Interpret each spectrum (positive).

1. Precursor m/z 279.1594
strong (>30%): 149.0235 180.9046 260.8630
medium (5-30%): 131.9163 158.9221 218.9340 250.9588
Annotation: Composition C16H23O4+; not identified further. A better scan would help confirm this. Retention time: 0.7 min.

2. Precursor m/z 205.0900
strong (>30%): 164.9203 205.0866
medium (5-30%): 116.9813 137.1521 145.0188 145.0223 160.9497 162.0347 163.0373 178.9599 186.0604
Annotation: Likely inorganic or metal-containing ion. A better scan would help confirm this. Retention time: 0.8 min.

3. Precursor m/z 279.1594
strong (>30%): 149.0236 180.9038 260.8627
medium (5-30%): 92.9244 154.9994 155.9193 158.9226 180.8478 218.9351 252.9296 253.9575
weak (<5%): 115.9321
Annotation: Composition C16H23O4+; not identified further. A better scan would help confirm this. Retention time: 0.9 min.

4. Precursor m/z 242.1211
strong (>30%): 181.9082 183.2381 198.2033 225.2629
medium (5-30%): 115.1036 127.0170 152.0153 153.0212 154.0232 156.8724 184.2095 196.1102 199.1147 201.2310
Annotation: Best ion formula, uncertain: C12H20NO2S+. A better scan would help confirm this. Some main peaks are unassigned, so the spectrum may be mixed. Retention time: 1.0 min.

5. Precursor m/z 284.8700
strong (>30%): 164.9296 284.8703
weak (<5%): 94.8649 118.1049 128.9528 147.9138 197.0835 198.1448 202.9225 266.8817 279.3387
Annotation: Likely inorganic or metal-containing ion. Retention time: 1.0 min.

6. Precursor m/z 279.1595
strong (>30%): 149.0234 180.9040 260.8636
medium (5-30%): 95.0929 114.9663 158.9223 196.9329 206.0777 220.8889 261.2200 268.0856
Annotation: Composition C16H23O4+; not identified further. A better scan would help confirm this. Retention time: 1.1 min.

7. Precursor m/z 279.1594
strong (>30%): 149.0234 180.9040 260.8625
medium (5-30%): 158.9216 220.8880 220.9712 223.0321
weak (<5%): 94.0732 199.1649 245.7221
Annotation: Composition C16H23O4+; not identified further. A better scan would help confirm this. Retention time: 1.3 min.

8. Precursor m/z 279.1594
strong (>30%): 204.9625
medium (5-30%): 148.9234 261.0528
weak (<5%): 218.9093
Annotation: Best ion formula, uncertain: C16H23O4+. A better scan would help confirm this. Some main peaks are unassigned, so the spectrum may be mixed. Retention time: 1.4 min.

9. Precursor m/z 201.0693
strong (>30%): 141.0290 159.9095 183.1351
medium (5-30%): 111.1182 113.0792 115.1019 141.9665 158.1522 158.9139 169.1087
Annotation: No confident formula. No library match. Retention time: 1.6 min.

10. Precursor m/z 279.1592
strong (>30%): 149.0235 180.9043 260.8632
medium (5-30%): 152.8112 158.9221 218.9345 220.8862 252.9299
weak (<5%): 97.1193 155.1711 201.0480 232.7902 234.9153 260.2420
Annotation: Composition C16H23O4+; not identified further. A better scan would help confirm this. Retention time: 1.6 min.

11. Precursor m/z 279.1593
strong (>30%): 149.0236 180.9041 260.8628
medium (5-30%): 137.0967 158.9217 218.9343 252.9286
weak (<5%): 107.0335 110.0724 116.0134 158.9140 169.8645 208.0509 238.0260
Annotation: Likely formula C16H22O4 ([M+H]+, ion C16H23O4+). Retention time: 1.7 min.
Assigned peaks: m/z 149.0236 C8H5O3+ | m/z 137.0967 C9H13O+ | m/z 107.0335 C3H7O4+
Ranked candidates for C16H22O4 [M+H]+: 0.30 Dibutyl phthalate, CCCCOC(=O)c1ccccc1C(=O)OCCCC | 0.11 MEHP, CCCCC(CC)COC(=O)c1ccccc1C(=O)O | 0.10 Diisobutyl phthalate, CC(C)COC(=O)c1ccccc1C(=O)OCC(C)C | 0.06 Octyl hydrogen phthalate, CCCCCCCCOC(=O)c1ccccc1C(=O)O | 0.43 none of these

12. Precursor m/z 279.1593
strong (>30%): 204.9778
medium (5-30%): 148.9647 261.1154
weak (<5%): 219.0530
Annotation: Composition C16H23O4+; not identified further. A better scan would help confirm this. Some main peaks are unassigned, so the spectrum may be mixed. Retention time: 1.7 min.

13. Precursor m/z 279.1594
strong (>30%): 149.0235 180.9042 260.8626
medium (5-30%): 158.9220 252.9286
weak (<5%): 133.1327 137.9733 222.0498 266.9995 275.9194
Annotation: Likely formula C16H22O4 ([M+H]+, ion C16H23O4+). A better scan would help confirm this. Retention time: 1.9 min.
Assigned peaks: m/z 149.0235 C8H5O3+
Ranked candidates for C16H22O4 [M+H]+: 0.25 Dibutyl phthalate, CCCCOC(=O)c1ccccc1C(=O)OCCCC | 0.06 Diisobutyl phthalate, CC(C)COC(=O)c1ccccc1C(=O)OCC(C)C | 0.05 Octyl hydrogen phthalate, CCCCCCCCOC(=O)c1ccccc1C(=O)O | 0.64 none of these

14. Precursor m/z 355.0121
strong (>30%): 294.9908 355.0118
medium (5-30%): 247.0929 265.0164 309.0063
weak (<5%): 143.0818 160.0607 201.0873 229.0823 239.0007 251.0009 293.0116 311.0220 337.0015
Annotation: Mass differences fit CH2O2 to 309.0063, C2H4O2 to 294.9908. Low-mass fragments fit 143.0818 C6H11N2O2+. No confident formula. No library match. Retention time: 2.1 min.

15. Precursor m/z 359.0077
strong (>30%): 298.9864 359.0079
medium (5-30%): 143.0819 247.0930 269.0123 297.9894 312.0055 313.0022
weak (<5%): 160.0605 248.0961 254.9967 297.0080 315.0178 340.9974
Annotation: Mass differences fit CH2O2 to 313.0022, C2H4O2 to 298.9864. Low-mass fragments fit 143.0819 C6H11N2O2+. No confident formula. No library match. Retention time: 2.2 min.

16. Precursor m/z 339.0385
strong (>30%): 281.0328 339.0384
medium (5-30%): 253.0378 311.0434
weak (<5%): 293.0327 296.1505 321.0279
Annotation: Likely metal adduct ion. Retention time: 2.3 min.

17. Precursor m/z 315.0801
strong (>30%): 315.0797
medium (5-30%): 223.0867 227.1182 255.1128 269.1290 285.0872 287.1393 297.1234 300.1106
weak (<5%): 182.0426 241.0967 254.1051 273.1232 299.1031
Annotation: Best ion formula, uncertain: C10H16N2NaO8+. Another ion of the same compound would help confirm this. Retention time: 2.4 min.

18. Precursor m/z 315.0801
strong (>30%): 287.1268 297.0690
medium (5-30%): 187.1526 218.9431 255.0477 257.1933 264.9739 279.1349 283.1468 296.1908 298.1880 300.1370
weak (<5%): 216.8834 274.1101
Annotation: Best ion formula, uncertain: C16H15N2O3S+. Retention time: 2.4 min.
Assigned peaks: m/z 297.0690 C16H13N2O2S+ loss of H2O | m/z 255.0477 C15H11O2S+ loss of CH4N2O

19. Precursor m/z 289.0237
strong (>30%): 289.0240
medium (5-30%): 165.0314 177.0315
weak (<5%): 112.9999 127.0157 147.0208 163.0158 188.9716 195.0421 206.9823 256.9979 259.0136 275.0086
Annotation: Likely COP1(=O)OCC2(CO1)COP(=O)(OC)OC2 (C7H14O8P2, [M+H]+). Retention time: 2.4 min.
Assigned peaks: m/z 289.0240 precursor | m/z 275.0086 C6H13O8P2+ loss of CH2 | m/z 259.0136 C6H13O7P2+ loss of CH2O | m/z 256.9979 C6H11O7P2+ loss of CH4O | m/z 206.9823 C2H9O7P2+ loss of C5H6O | m/z 195.0421 C6H12O5P+ loss of CH3O3P | m/z 188.9716 C2H7O6P2+ | m/z 177.0315 C6H10O4P+ | m/z 165.0314 C5H10O4P+ | m/z 163.0158 C5H8O4P+ | m/z 147.0208 C5H8O3P+ | m/z 127.0157 C2H8O4P+ | m/z 112.9999 CH6O4P+
Ranked candidates for C7H14O8P2 [M+H]+: 0.78 COP1(=O)OCC2(CO1)COP(=O)(OC)OC2 | 0.22 none of these

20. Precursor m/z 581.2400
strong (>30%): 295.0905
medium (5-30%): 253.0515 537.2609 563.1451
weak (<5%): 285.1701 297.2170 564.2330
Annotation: Best ion formula, uncertain: C33H33N4O6+. A better scan would help confirm this. Retention time: 2.5 min.

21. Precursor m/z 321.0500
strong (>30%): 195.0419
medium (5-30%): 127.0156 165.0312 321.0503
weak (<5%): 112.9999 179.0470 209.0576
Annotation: Ranked ion formulas (unconfirmed): C8H19O9P2+ 0.70; C14H15ClNaO5+ 0.15. Top candidate: [M+H]+ of C8H18O9P2. If C8H19O9P2+: main product ions: 195.0419 C6H12O5P+, 165.0312 C5H10O4P+, 127.0156 C2H8O4P+. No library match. Retention time: 2.6 min.

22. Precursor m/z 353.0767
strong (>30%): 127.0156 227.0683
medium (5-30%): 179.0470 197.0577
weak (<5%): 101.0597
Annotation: Likely formula C9H22O10P2 ([M+H]+, ion C9H23O10P2+). Retention time: 2.6 min.
Assigned peaks: m/z 227.0683 C7H16O6P+ | m/z 197.0577 C6H14O5P+ | m/z 179.0470 C6H12O4P+ | m/z 127.0156 C2H8O4P+
Ranked candidates for C9H22O10P2 [M+H]+: 0.18 COP(=O)(OC)OCC(CO)(CO)COP(=O)(OC)OC (in silico) | 0.82 none of these

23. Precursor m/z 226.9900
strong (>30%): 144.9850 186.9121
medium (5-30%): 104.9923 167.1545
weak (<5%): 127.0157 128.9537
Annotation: Likely inorganic or metal-containing ion. Retention time: 2.8 min.

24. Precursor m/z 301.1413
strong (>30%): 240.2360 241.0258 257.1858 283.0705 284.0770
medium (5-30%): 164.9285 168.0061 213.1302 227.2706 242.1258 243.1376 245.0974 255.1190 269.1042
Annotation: Best ion formula, uncertain: C16H22NaO4+. A better scan would help confirm this. Some main peaks are unassigned, so the spectrum may be mixed. Retention time: 3.0 min.

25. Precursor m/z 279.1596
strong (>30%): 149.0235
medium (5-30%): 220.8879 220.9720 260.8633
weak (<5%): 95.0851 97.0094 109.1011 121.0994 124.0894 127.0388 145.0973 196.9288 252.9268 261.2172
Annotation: Likely formula C16H22O4 ([M+H]+, ion C16H23O4+). Retention time: 3.0 min.
Assigned peaks: m/z 149.0235 C8H5O3+
Ranked candidates for C16H22O4 [M+H]+: 0.15 Dibutyl phthalate, CCCCOC(=O)c1ccccc1C(=O)OCCCC | 0.05 Octyl hydrogen phthalate, CCCCCCCCOC(=O)c1ccccc1C(=O)O | 0.05 Diisobutyl phthalate, CC(C)COC(=O)c1ccccc1C(=O)OCC(C)C | 0.75 none of these

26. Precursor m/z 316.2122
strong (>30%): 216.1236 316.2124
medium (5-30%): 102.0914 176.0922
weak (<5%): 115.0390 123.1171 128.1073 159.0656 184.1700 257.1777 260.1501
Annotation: [M+H]+ of C16H29NO5; best candidate, uncertain: COC(=O)CCC(=O)OCCN1C(C)(C)CC(O)CC1(C)C. Retention time: 3.1 min.
Assigned peaks: m/z 316.2124 precursor | m/z 216.1236 C10H18NO4+ | m/z 184.1700 C11H22NO+ | m/z 176.0922 C7H14NO4+ | m/z 159.0656 C7H11O4+ | m/z 123.1171 C9H15+ | m/z 102.0914 C5H12NO+
Ranked candidates for C16H29NO5 [M+H]+: 0.63 COC(=O)CCC(=O)OCCN1C(C)(C)CC(O)CC1(C)C | 0.06 C=C(CC(=O)OC)OOCCN1C(C)(C)CC(O)CC1(C)C | 0.03 COC(=O)CCC(=O)OCCN1C(C)(C)CCC(O)C1(C)C | 0.28 none of these

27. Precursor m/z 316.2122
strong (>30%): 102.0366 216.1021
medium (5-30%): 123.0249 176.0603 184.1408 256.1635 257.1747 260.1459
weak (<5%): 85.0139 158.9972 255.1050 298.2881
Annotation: Composition C16H30NO5+; not identified further. A better scan would help confirm this. Some main peaks are unassigned, so the spectrum may be mixed. Retention time: 3.1 min.

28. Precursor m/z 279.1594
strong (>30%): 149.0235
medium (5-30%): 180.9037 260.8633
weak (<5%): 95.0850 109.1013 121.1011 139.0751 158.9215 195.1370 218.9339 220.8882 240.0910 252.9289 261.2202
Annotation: Likely formula C16H22O4 ([M+H]+, ion C16H23O4+). Retention time: 3.2 min.
Assigned peaks: m/z 149.0235 C8H5O3+
Ranked candidates for C16H22O4 [M+H]+: 0.30 Dibutyl phthalate, CCCCOC(=O)c1ccccc1C(=O)OCCCC | 0.11 MEHP, CCCCC(CC)COC(=O)c1ccccc1C(=O)O | 0.10 Diisobutyl phthalate, CC(C)COC(=O)c1ccccc1C(=O)OCC(C)C | 0.06 Octyl hydrogen phthalate, CCCCCCCCOC(=O)c1ccccc1C(=O)O | 0.43 none of these

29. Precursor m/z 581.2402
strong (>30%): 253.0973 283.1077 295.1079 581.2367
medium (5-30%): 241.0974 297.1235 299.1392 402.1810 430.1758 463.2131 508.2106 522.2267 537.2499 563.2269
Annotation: Likely formula C33H32N4O6 ([M+H]+, ion C33H33N4O6+). Retention time: 3.2 min.
Assigned peaks: m/z 581.2367 precursor | m/z 537.2499 C32H33N4O4+ loss of CO2 | m/z 430.1758 C25H24N3O4+ | m/z 402.1810 C24H24N3O3+ | m/z 299.1392 C17H19N2O3+ | m/z 297.1235 C17H17N2O3+ | m/z 295.1079 C17H15N2O3+ | m/z 283.1077 C16H15N2O3+ | m/z 253.0973 C15H13N2O2+ | m/z 241.0974 C14H13N2O2+
Ranked candidates for C33H32N4O6 [M+H]+: 0.07 C#CC1=C(C)C(=O)NC1=Cc1[nH]c(C=C2N=C(C=C3NC(=O)C(C=C)=C3C)C(C)=C2CCC(=O)O)c(CCC(=O)O)c1C (in silico) | 0.03 C=CC1=C(C)C(=Cc2[nH]c(C=C3NC(=O)C(C=CC(=O)O)=C3C)c(C)c2C=C)N=C1C=C1NC(=O)C(CCC(=O)O)=C1C (in silico) | 0.90 none of these

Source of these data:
Organism: Homo sapiens
Mass spectrometer: LTQ Velos ETD
Preparation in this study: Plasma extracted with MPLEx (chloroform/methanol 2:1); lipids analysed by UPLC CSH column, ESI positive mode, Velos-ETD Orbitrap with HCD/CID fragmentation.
This injection: clinical group: undiagnosed disease network participant (proband or relative); material: blood plasma; method: LC-MS/MS lipidomics, positive mode
Dataset: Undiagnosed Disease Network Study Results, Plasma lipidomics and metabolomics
